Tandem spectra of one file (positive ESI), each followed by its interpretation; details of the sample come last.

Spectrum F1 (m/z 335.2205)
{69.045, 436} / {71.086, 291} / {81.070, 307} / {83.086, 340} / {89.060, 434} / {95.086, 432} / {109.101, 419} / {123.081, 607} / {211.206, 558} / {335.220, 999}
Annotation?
Tentatively the lipid FA 18:2;O2 (C18H32O4, [M+Na]+). Another ion of the same compound would help confirm this. Retention 5.2 min.
Fragment ions: 71.086 = C5H11+; 81.070 = C6H9+; 83.086 = C6H11+; 95.086 = C7H11+; 109.101 = C8H13+; 123.081 = C8H11O+; 211.206 = C14H27O+; 335.220 = C18H32NaO4+ (precursor)

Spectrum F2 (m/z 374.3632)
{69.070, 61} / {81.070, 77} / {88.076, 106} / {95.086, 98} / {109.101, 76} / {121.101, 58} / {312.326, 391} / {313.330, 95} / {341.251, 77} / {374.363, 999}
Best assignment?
Ion formula probably C22H48NO3+. Retention 5.2 min.
Fragment ions: 69.070 = C5H9+; 81.070 = C6H9+; 95.086 = C7H11+; 109.101 = C8H13+; 312.326 = C20H42NO+ loss of C2H6O2; 374.363 = C22H48NO3+ (precursor)

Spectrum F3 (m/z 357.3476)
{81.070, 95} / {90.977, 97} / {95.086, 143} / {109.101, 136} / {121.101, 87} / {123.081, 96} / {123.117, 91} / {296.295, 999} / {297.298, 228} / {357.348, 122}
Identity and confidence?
Ion C21H45N2O2+, likely [M+H]+ of C21H44N2O2; structure open. Retention 5.2 min.
Chance of each structure for C21H44N2O2 [M+H]+: 3-(hexadecanoylamino)-N,N-dimethylpropan-1-amine oxide, CCCCCCCCCCCCCCCC(=O)NCCC[N+](C)(C)[O-], p=0.18; N-[3-(2-hydroxyethylamino)propyl]hexadecanamide, CCCCCCCCCCCCCCCC(=O)NCCCNCCO, p=0.04; N-[2-(2-aminoethoxy)ethyl]heptadecanamide, CCCCCCCCCCCCCCCCC(=O)NCCOCCN, p=0.03; something else, p=0.75
Fragment ions: 81.070 = C6H9+; 95.086 = C7H11+; 109.101 = C8H13+; 123.081 = C8H11O+; 296.295 = C19H38NO+ loss of C2H7NO; 357.348 = C21H45N2O2+ (precursor)

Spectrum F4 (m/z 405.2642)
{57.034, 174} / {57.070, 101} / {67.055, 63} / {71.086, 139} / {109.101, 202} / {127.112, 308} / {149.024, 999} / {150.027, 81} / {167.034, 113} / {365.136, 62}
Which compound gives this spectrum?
Ion C24H37O5+, likely [M+H]+ of C24H36O5; structure open. Class: Benzene and substituted derivatives. Retention 5.6 min.
Fragment ions: 57.034 = C3H5O+; 57.070 = C4H9+; 67.055 = C5H7+; 71.086 = C5H11+; 109.101 = C8H13+; 127.112 = C8H15O+; 149.024 = C8H5O3+; 167.034 = C8H7O4+

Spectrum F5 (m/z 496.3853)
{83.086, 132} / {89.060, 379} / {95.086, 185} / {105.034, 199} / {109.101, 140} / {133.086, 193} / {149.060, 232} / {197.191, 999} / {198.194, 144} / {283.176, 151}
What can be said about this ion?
Ion C25H54NO8+, likely [M+NH4]+ of C25H50O8; structure open. Retention 5.1 min.
Fragment ions: 83.086 = C6H11+; 89.060 = C4H9O2+; 95.086 = C7H11+; 105.034 = C7H5O+; 109.101 = C8H13+; 133.086 = C6H13O3+; 149.060 = C9H9O2+; 197.191 = C13H25O+; 283.176 = C12H27O7+

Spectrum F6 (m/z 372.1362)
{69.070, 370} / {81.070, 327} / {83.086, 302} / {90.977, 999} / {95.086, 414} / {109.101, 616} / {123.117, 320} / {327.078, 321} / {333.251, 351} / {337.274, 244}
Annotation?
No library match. Formula: undetermined. Losses from the precursor: C2H7N to 327.078. Fragments with one fitting formula: 109.101 C8H13+, 95.086 C7H11+, 83.086 C6H11+, 81.070 C6H9+, 69.070 C5H9+. Retention 5.4 min.

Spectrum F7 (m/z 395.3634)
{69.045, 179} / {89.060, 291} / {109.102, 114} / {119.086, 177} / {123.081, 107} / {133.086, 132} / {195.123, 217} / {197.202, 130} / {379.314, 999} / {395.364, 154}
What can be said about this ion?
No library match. Formula: undetermined. Fragments with one fitting formula: 119.086 C9H11+, 109.102 C8H13+, 89.060 C4H9O2+, 69.045 C3H5N2+. Often a marker: 89.060 (polyethylene glycol unit); isomers are possible. Retention 5.1 min.

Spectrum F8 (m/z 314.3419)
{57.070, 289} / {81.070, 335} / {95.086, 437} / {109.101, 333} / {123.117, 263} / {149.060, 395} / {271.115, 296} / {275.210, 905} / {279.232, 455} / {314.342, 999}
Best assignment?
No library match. Formula: undetermined. Fragments with one fitting formula: 109.101 C8H13+, 95.086 C7H11+, 81.070 C6H9+, 57.070 C4H9+. Retention 5.2 min.

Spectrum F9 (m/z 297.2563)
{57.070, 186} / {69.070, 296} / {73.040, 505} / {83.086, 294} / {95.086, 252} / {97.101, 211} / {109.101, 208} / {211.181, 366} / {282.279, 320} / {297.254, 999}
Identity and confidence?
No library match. Formula: undetermined. Fragments with one fitting formula: 109.101 C8H13+, 97.101 C7H13+, 95.086 C7H11+, 83.086 C6H11+, 73.040 C2H5N2O+, 69.070 C5H9+, 57.070 C4H9+. Retention 5.0 min.

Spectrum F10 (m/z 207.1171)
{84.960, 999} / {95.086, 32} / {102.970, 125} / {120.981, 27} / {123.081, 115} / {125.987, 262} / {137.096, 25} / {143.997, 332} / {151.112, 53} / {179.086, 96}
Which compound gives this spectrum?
Ion formula probably C16H15+. This spectrum alone may not be enough to confirm it. Much of the strong signal is not assigned to this ion. Retention 5.5 min.

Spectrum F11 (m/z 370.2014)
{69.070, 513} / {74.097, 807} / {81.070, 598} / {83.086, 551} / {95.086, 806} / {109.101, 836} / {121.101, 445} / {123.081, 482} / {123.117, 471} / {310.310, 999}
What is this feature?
Ion formula C22H28NO4+; adduct and structure open. Retention 5.5 min.
Fragment ions: 69.070 = C5H9+; 81.070 = C6H9+; 83.086 = C6H11+; 95.086 = C7H11+; 109.101 = C8H13+; 123.081 = C8H11O+

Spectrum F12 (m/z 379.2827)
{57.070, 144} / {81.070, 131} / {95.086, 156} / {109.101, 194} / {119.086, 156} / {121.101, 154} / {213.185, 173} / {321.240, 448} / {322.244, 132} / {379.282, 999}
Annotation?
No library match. Formula: undetermined. Fragments with one fitting formula: 119.086 C9H11+, 109.101 C8H13+, 95.086 C7H11+, 81.070 C6H9+, 57.070 C4H9+. Retention 5.5 min.

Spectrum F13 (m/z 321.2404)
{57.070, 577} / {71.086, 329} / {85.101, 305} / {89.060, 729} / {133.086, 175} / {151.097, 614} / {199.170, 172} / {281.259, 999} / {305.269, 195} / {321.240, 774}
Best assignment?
Ion formula probably C18H34NaO3+. This spectrum alone may not be enough to confirm it. Retention 5.6 min.
Fragment ions: 57.070 = C4H9+; 71.086 = C5H11+; 85.101 = C6H13+; 199.170 = C12H23O2+; 321.240 = C18H34NaO3+ (precursor)

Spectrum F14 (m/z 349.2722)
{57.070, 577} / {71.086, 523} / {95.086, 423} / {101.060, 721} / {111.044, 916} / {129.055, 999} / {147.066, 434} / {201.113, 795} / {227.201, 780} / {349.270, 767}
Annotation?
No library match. Formula: undetermined. Fragments with one fitting formula: 95.086 C7H11+, 71.086 C5H11+, 57.070 C4H9+. Retention 5.6 min.

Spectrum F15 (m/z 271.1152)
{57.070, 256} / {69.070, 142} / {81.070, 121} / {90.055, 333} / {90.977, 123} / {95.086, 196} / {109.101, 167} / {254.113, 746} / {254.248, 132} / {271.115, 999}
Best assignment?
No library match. Formula: undetermined. Fragments with one fitting formula: 109.101 C8H13+, 95.086 C7H11+, 90.055 C3H8NO2+, 81.070 C6H9+, 69.070 C5H9+, 57.070 C4H9+. Retention 5.3 min.

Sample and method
Instrument: Q Exactive
Run type: blank
Title: U19 T1000 Serum Untargeted Metabolomics
Repository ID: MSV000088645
